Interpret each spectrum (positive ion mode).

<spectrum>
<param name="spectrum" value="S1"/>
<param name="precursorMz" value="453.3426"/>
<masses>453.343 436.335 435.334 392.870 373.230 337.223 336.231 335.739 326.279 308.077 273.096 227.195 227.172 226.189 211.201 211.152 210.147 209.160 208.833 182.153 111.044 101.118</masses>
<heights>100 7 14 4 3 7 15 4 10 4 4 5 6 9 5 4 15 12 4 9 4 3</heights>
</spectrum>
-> Ranked ion formulas (unconfirmed): C24H45N4O4+ 0.18. Retention time: 177 s.

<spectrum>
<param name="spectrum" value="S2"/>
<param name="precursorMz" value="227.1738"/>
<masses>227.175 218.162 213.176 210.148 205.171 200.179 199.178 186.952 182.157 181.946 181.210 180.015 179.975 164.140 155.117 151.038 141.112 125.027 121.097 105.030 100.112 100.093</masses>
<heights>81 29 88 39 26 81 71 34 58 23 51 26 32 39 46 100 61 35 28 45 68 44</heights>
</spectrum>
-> Neutral losses: CO to 199.178. By mass alone: 100.112 C6H14N+. Retention time: 178 s.

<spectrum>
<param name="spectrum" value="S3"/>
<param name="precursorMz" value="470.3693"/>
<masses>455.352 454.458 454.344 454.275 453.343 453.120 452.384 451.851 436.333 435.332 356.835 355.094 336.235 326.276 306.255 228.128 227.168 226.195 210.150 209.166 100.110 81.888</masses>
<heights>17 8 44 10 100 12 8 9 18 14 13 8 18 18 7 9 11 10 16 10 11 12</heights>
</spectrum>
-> Neutral losses: NH3 to 453.343, H2O + NH3 to 435.332. Ranked ion formulas (unconfirmed): C27H52NO3S+ 0.10. Retention time: 180 s.

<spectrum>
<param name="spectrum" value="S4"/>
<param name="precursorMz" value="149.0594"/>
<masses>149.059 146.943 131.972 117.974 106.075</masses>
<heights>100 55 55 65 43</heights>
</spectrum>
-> Tentative composition C9H9O2+. Another ion of the same compound would help confirm this. Much of the strong signal is not assigned to this ion. Retention time: 191 s.

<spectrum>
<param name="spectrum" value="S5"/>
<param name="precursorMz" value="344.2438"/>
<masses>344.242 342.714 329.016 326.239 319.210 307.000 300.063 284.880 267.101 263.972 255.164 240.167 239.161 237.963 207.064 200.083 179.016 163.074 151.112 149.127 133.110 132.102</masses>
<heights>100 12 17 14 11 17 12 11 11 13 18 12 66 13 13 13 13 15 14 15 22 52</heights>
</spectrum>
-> Tentative composition C18H34NO5+. Much of the strong signal is not assigned to this ion. Retention time: 205 s.

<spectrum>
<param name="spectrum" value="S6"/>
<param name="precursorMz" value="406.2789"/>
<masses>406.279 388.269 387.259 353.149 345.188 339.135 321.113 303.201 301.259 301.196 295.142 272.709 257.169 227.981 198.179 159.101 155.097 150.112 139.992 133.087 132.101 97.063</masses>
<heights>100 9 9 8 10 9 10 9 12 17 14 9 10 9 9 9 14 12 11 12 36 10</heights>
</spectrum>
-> Neutral losses: H2O to 388.269. By mass alone: 150.112 C6H16NO3+. Retention time: 221 s.

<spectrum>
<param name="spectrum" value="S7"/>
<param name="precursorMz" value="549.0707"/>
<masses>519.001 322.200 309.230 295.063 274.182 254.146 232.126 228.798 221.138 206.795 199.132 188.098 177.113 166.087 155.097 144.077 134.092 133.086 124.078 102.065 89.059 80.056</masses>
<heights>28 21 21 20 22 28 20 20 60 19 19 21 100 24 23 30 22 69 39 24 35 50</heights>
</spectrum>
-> By mass alone: 102.065 C3H8N3O+, 89.059 C4H9O2+. Retention time: 248 s.

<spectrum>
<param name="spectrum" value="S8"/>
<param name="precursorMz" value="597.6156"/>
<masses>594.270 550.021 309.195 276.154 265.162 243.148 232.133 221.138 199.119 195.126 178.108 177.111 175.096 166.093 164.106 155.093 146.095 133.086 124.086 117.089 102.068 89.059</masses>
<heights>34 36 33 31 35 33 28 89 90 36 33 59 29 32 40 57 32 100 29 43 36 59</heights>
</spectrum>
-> By mass alone: 89.059 C4H9O2+. Retention time: 253 s.

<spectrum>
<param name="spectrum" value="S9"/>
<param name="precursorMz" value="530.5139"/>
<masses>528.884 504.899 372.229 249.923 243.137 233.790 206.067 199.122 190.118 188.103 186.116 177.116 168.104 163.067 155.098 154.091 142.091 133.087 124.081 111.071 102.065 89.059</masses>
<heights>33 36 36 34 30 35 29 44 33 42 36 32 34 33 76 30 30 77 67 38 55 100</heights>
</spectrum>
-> By mass alone: 102.065 C3H8N3O+, 89.059 C4H9O2+. Retention time: 257 s.

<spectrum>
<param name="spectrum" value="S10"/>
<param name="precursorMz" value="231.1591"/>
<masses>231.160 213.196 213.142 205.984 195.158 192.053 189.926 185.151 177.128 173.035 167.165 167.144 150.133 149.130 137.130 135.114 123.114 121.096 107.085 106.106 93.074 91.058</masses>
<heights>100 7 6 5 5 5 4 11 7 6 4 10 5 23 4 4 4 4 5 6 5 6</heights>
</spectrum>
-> The ion is C12H23O4+. Retention time: 263 s.

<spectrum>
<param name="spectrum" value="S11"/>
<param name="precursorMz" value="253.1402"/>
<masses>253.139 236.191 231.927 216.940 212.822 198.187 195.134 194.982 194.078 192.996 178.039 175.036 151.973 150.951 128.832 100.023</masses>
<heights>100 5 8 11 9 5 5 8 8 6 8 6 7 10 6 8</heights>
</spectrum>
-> The ion is C12H22NaO4+. Another ion of the same compound would help confirm this. Retention time: 263 s.

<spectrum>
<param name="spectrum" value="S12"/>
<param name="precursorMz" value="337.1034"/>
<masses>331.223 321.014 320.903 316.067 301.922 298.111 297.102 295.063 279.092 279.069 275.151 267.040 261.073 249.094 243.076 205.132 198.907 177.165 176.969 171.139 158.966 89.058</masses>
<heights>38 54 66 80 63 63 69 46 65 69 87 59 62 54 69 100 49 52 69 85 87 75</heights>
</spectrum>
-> By mass alone: 171.139 C10H19O2+, 89.058 C4H9O2+. Retention time: 270 s.

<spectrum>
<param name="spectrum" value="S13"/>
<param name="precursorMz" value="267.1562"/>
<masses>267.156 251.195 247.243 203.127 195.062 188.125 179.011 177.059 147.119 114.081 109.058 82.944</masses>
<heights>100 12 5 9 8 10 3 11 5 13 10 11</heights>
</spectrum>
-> Tentative composition C13H24NaO4+. Another ion of the same compound would help confirm this. Retention time: 284 s.

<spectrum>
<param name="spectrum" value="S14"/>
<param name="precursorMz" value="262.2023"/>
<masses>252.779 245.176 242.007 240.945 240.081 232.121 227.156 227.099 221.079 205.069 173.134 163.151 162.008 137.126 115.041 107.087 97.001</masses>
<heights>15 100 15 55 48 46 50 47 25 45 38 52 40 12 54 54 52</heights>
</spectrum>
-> Tentative composition C13H28NO4+. Another ion of the same compound would help confirm this. Much of the strong signal is not assigned to this ion. Retention time: 285 s.

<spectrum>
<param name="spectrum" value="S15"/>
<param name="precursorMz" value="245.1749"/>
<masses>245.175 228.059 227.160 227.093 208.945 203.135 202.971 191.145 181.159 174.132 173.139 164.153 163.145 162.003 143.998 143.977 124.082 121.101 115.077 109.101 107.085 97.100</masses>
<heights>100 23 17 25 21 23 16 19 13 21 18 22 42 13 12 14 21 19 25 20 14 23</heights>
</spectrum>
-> Ion C13H25O4+, likely [M+H]+ of C13H24O4; structure open. Much of the strong signal is not assigned to this ion. Retention time: 286 s.

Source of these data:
Organism listed for the study: Homo sapiens
Acquired on: maXis
Study design: Personal beauty products brought in by volunteers were analysed by LC-MS/MS to catalogue ingredients that later appear on skin. The products were sampled before the study (T0) and when volunteers returned to their normal routine (weeks 7-9). Each run is one product from one volunteer.
Sample: method: UPLC-Q-TOF maXis positive mode; material: personal beauty product
Data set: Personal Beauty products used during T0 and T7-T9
